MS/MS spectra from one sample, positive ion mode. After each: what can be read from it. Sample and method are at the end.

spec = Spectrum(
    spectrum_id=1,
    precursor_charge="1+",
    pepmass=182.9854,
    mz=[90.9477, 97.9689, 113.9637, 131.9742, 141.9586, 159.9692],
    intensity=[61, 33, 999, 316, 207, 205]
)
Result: Likely inorganic or metal-containing ion. Confidence 0.80. Eluted at 0.4 min.

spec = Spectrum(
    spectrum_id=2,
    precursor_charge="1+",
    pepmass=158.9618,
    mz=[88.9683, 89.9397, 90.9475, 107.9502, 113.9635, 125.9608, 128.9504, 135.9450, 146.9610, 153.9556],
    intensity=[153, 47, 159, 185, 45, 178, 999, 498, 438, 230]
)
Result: Likely inorganic or metal-containing ion. Confidence 0.80. Eluted at 0.5 min.

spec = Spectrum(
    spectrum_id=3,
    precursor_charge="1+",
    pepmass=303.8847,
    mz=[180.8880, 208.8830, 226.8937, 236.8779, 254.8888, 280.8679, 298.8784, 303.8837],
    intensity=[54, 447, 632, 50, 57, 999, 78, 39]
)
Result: Likely inorganic or metal-containing ion. Confidence 0.80. Eluted at 0.5 min.

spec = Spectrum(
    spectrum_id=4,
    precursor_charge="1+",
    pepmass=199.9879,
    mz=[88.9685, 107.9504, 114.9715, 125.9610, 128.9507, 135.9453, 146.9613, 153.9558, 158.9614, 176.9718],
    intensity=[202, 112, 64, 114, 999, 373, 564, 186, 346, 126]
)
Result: Likely inorganic or metal-containing ion. Confidence 0.80. Eluted at 0.5 min.

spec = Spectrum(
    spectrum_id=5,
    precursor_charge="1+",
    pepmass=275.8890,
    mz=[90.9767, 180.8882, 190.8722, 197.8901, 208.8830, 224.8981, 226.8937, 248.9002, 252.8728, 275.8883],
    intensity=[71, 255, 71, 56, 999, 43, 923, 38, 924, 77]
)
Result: Likely inorganic or metal-containing ion. Confidence 0.80. Eluted at 0.5 min.

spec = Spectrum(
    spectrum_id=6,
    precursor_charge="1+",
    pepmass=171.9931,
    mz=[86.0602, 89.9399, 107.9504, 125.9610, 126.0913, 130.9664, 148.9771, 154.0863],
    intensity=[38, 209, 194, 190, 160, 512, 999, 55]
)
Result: Likely inorganic or metal-containing ion. Confidence 0.80. Eluted at 0.6 min.

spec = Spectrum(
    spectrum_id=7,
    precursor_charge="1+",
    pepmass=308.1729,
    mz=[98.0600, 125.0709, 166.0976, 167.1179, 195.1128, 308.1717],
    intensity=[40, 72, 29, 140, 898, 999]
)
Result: Likely formula C14H21N5O3 ([M+H]+, ion C14H22N5O3+). Confidence 0.81. Eluted at 0.6 min.
Fragment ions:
  308.1717: precursor
  195.1128: C10H15N2O2+
  167.1179: C9H15N2O+
  125.0709: C6H9N2O+
  98.0600: C5H8NO+

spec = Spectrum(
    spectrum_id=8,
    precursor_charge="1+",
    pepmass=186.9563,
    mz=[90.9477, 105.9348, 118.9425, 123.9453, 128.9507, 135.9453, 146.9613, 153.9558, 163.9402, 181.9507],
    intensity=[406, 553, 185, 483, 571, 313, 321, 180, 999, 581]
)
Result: Likely inorganic or metal-containing ion. Confidence 0.80. Eluted at 0.7 min.

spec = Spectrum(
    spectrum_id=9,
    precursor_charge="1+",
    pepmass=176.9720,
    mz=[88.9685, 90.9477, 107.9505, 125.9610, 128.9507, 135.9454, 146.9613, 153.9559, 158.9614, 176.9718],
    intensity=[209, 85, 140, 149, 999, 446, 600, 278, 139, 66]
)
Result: Likely inorganic or metal-containing ion. Confidence 0.80. Eluted at 0.7 min.

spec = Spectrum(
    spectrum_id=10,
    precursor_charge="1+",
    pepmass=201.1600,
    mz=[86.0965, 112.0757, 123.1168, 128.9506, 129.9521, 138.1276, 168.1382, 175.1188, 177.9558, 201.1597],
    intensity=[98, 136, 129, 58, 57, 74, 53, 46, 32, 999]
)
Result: Ion formula probably C10H21N2O2+. The call may need more than this one scan. Confidence 0.83. Eluted at 0.7 min.
Fragment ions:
  201.1597: precursor
  138.1276: C9H16N+
  123.1168: C9H15+
  112.0757: C6H10NO+
  86.0965: C5H12N+

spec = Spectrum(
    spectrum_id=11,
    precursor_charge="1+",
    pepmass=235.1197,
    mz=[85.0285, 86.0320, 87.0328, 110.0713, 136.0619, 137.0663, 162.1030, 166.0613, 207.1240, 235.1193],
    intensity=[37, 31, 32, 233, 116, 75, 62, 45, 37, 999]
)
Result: Neutral losses: CO to 207.1240. Fragments with one fitting formula: 85.0285 C4H5O2+. Eluted at 0.8 min.

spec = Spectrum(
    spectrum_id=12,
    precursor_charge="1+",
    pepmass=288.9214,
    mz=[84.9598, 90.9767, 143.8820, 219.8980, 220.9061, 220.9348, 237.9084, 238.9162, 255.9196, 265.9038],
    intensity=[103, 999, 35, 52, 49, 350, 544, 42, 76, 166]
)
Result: Likely inorganic or metal-containing ion. Confidence 0.80. Eluted at 0.8 min.

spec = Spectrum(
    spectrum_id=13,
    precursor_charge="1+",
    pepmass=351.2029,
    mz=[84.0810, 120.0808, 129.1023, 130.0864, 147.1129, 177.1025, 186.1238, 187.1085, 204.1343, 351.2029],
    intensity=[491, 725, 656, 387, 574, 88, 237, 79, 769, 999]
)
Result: Likely phenylalanylglycyllysine, NCCCCC(NC(=O)CNC(=O)C(N)Cc1ccccc1)C(=O)O or a close isomer (C17H26N4O4, [M+H]+). Likely class: Polypeptides. Confidence 0.75. Eluted at 0.9 min.
Chance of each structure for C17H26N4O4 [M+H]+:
  phenylalanylglycyllysine, NCCCCC(NC(=O)CNC(=O)C(N)Cc1ccccc1)C(=O)O (0.75)
  other (0.25)
Fragment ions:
  351.2029: precursor
  204.1343: C8H18N3O3+
  187.1085: C8H15N2O3+
  186.1238: C8H16N3O2+
  177.1025: C10H13N2O+
  147.1129: C6H15N2O2+
  130.0864: C6H12NO2+
  129.1023: C6H13N2O+
  120.0808: C8H10N+
  84.0810: C5H10N+

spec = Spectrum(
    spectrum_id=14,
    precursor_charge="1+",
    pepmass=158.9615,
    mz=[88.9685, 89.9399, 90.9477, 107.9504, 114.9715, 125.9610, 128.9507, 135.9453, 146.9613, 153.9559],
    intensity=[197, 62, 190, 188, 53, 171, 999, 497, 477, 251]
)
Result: Likely inorganic or metal-containing ion. Confidence 0.80. Eluted at 0.9 min.

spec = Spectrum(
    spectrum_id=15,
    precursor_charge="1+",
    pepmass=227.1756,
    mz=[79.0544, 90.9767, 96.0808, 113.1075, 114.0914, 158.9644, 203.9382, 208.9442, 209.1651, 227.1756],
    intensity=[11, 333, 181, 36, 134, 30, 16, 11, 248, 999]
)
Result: Ion formula probably C12H23N2O2+. Confidence 0.62. Eluted at 1.0 min.
Fragment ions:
  227.1756: precursor
  209.1651: C12H21N2O+
  114.0914: C6H12NO+
  113.1075: C6H13N2+
  96.0808: C6H10N+

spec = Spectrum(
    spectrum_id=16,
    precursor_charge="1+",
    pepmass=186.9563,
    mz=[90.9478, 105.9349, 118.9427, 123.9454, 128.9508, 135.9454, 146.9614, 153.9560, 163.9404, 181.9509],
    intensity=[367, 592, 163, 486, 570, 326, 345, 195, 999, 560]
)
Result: Likely inorganic or metal-containing ion. Confidence 0.80. Eluted at 1.1 min.

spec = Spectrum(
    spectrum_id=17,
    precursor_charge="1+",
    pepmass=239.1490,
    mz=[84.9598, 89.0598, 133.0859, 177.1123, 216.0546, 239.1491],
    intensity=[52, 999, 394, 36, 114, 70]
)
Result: [M+H]+ of C10H22O6, probably pentaethylene glycol, OCCOCCOCCOCCOCCO. Likely class: Organooxygen compounds. Confidence 0.84. Eluted at 1.1 min.
Chance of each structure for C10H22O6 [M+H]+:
  pentaethylene glycol, OCCOCCOCCOCCOCCO (0.84)
  other (0.16)
Fragment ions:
  239.1491: precursor
  133.0859: C6H13O3+ (piece *CCOCCOCCO)
  89.0598: C4H9O2+ (piece *CCOCCO)

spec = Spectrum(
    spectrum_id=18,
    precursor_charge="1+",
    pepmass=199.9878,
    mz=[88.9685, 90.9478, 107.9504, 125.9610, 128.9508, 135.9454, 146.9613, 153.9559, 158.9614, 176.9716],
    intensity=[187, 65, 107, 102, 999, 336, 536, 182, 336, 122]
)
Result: Likely inorganic or metal-containing ion. Confidence 0.80. Eluted at 1.1 min.

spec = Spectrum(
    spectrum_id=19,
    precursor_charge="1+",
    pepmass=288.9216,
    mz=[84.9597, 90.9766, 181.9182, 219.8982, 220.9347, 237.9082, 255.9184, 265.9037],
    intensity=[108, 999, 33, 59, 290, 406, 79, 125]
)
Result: Likely inorganic or metal-containing ion. Confidence 0.80. Eluted at 1.4 min.

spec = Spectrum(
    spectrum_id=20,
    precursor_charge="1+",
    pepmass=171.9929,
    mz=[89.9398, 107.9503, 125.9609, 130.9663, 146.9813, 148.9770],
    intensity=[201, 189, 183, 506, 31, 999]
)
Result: Likely inorganic or metal-containing ion. Confidence 0.80. Eluted at 1.4 min.

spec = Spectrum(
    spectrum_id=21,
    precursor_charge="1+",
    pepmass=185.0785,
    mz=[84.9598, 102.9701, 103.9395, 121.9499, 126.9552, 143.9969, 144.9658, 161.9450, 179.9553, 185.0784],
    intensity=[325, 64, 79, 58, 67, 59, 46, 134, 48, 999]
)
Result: Ion formula probably C7H14NaO4+. This ion alone may not settle the call. Eluted at 1.4 min.

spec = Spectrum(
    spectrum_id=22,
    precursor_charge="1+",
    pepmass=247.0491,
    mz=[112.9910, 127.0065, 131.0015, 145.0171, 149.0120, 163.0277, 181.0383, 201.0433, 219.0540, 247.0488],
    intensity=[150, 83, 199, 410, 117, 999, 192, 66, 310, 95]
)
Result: Likely metal adduct ion. Confidence 0.93. Eluted at 1.5 min.

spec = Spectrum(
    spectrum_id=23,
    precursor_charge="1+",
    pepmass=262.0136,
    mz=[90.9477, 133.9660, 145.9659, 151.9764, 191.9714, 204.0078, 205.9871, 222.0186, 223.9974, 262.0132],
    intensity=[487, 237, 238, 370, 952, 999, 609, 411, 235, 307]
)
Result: Likely inorganic or metal-containing ion. Confidence 0.80. Eluted at 1.5 min.

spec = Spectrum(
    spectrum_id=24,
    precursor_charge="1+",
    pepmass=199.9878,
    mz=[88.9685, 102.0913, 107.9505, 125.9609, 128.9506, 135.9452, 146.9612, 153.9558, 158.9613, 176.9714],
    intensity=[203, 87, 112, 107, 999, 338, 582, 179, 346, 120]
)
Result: Likely inorganic or metal-containing ion. Confidence 0.80. Eluted at 1.5 min.

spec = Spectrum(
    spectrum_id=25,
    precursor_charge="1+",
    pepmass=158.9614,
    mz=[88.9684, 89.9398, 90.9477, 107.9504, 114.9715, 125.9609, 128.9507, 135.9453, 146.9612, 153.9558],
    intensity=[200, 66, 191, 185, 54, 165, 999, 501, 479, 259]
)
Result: Likely inorganic or metal-containing ion. Confidence 0.80. Eluted at 1.5 min.

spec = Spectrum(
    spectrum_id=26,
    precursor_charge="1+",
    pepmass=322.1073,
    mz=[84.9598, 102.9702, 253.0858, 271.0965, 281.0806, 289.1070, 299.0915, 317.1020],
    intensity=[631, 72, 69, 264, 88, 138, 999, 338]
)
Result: Reads as calcium adduct ion (CaC13H20N3O4+). Confidence 0.53. Eluted at 1.6 min.

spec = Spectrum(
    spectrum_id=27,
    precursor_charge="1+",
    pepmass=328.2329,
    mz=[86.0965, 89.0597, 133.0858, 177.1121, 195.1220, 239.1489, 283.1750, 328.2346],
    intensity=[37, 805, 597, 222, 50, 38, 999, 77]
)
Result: Tentatively CCOCCOCCOCCOCCOCCOCCO (C14H30O7, [M+NH4]+). Likely class: Organooxygen compounds. Confidence 0.63. Eluted at 1.7 min.
Chance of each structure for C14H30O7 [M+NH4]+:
  CCOCCOCCOCCOCCOCCOCCO (0.63)
  other (0.37)
Fragment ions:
  328.2346: precursor
  283.1750: C12H27O7+
  195.1220: C8H19O5+
  177.1121: C8H17O4+
  133.0858: C6H13O3+
  89.0597: C4H9O2+

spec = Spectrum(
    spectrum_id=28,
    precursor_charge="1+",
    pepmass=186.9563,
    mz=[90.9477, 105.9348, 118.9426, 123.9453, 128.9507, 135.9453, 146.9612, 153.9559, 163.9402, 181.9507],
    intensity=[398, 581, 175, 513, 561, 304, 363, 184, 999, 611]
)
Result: Likely inorganic or metal-containing ion. Confidence 0.80. Eluted at 1.7 min.

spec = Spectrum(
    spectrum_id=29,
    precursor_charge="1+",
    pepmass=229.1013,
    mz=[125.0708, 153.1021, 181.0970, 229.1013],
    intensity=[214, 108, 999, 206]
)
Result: Tentatively cyclo(methionylpropyl), CSCCC1NC(=O)C2CCCN2C1=O or a related isomer (C10H16N2O2S, [M+H]+). Confidence 0.59. Eluted at 1.7 min.
Chance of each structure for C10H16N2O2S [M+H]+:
  cyclo(methionylpropyl), CSCCC1NC(=O)C2CCCN2C1=O (0.59)
  other (0.41)
Fragment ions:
  229.1013: precursor
  181.0970: C9H13N2O2+
  153.1021: C8H13N2O+
  125.0708: C6H9N2O+

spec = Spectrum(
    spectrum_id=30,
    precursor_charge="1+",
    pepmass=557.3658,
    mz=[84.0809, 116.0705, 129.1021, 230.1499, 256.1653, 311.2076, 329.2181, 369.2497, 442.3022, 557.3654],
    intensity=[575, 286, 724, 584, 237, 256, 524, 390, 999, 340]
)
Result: Tentatively CCC(C)C(NC(=O)C(NC(=O)C(CCCCN)NC(=O)C(N)C(C)O)C(C)C)C(=O)N1CCCC1C(=O)O or a related isomer (C26H48N6O7, [M+H]+). Confidence 0.51. Eluted at 1.8 min.
Chance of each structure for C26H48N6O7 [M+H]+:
  CCC(C)C(NC(=O)C(NC(=O)C(CCCCN)NC(=O)C(N)C(C)O)C(C)C)C(=O)N1CCCC1C(=O)O (0.14)
  other (0.86)
Fragment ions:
  557.3654: precursor
  442.3022: C21H40N5O5+
  369.2497: C18H33N4O4+
  329.2181: C15H29N4O4+
  256.1653: C12H22N3O3+
  230.1499: C10H20N3O3+
  129.1021: C6H13N2O+
  116.0705: C5H10NO2+
  84.0809: C5H10N+

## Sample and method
Source: Pseudomonas psychrophila
MS platform: Q Exactive
Preparation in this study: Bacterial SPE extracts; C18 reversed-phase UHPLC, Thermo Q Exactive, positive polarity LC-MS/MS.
Method: C18 RP, positive, Q Exactive
Title: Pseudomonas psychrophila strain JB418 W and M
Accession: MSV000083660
